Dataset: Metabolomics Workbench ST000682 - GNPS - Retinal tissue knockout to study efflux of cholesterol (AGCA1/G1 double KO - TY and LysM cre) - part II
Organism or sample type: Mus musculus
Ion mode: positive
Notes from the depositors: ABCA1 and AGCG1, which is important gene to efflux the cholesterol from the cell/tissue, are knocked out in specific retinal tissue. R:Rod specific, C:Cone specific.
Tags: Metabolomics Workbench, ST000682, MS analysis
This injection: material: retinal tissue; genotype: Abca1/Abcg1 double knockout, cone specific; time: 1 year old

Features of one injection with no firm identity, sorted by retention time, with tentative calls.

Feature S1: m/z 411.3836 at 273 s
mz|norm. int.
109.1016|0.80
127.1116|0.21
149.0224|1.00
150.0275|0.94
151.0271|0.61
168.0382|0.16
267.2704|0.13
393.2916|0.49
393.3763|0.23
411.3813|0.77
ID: C26H51O3+; most likely C26H50O3 as [M+H]+. No structure assigned.

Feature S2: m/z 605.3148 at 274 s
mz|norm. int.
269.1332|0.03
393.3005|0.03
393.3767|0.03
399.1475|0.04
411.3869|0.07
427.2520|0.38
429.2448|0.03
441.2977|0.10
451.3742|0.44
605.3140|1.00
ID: Ion formula probably C33H51O6P2+. A better scan would help confirm this.

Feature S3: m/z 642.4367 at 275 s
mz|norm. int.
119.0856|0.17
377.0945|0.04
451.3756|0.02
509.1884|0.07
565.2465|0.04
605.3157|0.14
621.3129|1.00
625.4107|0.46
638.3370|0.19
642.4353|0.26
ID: Losses from the precursor: NH3 to 625.4107. Low-mass fragments fit 119.0856 C9H11+.

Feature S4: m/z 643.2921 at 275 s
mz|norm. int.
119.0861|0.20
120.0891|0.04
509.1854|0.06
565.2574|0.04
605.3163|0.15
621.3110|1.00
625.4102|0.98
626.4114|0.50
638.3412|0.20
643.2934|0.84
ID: Ion formula probably C33H50NaO7P2+. A better scan would help confirm this. Much of the strong signal is not assigned to this ion.

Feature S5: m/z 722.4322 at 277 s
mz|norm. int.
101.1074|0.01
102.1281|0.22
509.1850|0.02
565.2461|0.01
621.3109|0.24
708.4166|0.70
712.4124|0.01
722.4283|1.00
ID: Low-mass fragments fit 102.1281 C6H16N+. Candidate ion formulas, none certain: C35H64NO14+ (90% of fragment height).

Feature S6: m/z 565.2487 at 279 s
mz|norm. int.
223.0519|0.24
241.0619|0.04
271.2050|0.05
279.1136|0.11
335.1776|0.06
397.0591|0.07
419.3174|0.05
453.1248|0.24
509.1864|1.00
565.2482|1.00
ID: Ion formula probably C29H43O7P2+. (p = 0.58).
Assigned peaks: 223.0519 C11H12O3P+ | 271.2050 C19H27O+ | 397.0591 C17H19O7P2+ | 419.3174 C26H43O4+ | 453.1248 C21H27O7P2+ | 509.1864 C25H35O7P2+ loss of C4H8 | 565.2482 C29H43O7P2+ precursor

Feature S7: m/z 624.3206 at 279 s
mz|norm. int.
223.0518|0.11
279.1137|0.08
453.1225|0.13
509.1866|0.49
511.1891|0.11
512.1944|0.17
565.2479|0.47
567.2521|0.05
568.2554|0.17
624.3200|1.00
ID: Losses from the precursor: C4H8 to 568.2554, C3H9N to 565.2479. Candidate ion formulas, none certain: C32H50NO9S+ (94% of fragment height).

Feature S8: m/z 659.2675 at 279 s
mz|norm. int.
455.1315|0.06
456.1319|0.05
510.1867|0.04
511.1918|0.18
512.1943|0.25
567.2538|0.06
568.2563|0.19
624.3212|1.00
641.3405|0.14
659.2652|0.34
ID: Ion formula probably C33H50KO7P2+. This ion alone may not settle the call. Much of the strong signal is not assigned to this ion.

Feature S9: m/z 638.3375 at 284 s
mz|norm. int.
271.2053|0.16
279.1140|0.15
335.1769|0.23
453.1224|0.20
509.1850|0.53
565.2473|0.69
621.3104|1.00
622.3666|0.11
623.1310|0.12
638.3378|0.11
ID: Ion formula probably C33H54NO7P2+. (p = 0.59).
Structure candidates for C33H50O7P2 [M+NH4]+, most likely first: CC(C)(C)c1ccc(OP2OCC3(CO2)COP(=O)(Oc2ccc(C(C)(C)C)cc2C(C)(C)C)OC3)c(C(C)(C)C)c1: 0.39 | something else: 0.61
Assigned peaks: 271.2053 C19H27O+ | 279.1140 C15H20O3P+ | 335.1769 C19H28O3P+ | 453.1224 C21H27O7P2+ | 509.1850 C25H35O7P2+ | 565.2473 C29H43O7P2+ loss of C4H11N | 621.3104 C33H51O7P2+ loss of NH3 | 638.3378 C33H54NO7P2+ precursor

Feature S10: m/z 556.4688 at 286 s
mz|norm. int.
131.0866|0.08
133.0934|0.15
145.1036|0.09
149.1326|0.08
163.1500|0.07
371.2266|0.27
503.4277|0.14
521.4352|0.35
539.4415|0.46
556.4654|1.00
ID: Ion formula probably C31H62N3O5+.

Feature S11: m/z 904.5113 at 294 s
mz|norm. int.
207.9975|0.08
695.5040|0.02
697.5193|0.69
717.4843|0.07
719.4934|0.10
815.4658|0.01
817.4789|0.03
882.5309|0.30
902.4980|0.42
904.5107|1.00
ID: Probably PS 44:11, C50H76NO10P, as [M+Na]+. This ion alone may not settle the call. (p = 0.86).
Assigned peaks: 207.9975 C3H8NNaO6P+ | 904.5107 C50H76NNaO10P+ precursor

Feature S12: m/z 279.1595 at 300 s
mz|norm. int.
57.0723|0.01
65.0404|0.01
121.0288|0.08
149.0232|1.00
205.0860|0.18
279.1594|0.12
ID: [M+H]+ of C16H22O4; a weak lead is Dibutyl phthalate, CCCCOC(=O)c1ccccc1C(=O)OCCCC or something close to it. (p = 0.52).
Structure candidates for C16H22O4 [M+H]+, most likely first: Octyl hydrogen phthalate, CCCCCCCCOC(=O)c1ccccc1C(=O)O: 0.30 | Dibutyl phthalate, CCCCOC(=O)c1ccccc1C(=O)OCCCC: 0.18 | Diisobutyl phthalate, CC(C)COC(=O)c1ccccc1C(=O)OCC(C)C: 0.06 | Butyl isobutyl phthalate, CCCCOC(=O)c1ccccc1C(=O)OCC(C)C: 0.04 | something else: 0.42
Assigned peaks: 121.0288 C7H5O2+ | 149.0232 C8H5O3+ | 205.0860 C12H13O3+ loss of C4H10O | 279.1594 C16H23O4+ precursor

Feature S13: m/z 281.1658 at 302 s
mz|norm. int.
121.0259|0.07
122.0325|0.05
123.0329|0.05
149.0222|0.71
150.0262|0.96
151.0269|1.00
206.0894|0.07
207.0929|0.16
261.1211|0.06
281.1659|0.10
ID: Ion formula probably C16H23O4+. The selected precursor is its M+2 isotope peak.

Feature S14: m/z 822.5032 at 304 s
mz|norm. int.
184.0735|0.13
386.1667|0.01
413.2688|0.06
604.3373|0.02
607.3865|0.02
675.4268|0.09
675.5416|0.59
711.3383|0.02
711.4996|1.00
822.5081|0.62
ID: Ion formula probably C48H69N3NaO7+. This ion alone may not settle the call. (p = 0.66).
Assigned peaks: 184.0735 C10H11NNaO+ | 413.2688 C26H37O4+ | 822.5081 C48H69N3NaO7+ precursor

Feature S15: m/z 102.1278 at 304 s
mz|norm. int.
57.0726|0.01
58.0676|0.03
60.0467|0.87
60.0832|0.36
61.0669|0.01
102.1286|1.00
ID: Ion formula probably C6H16N+.
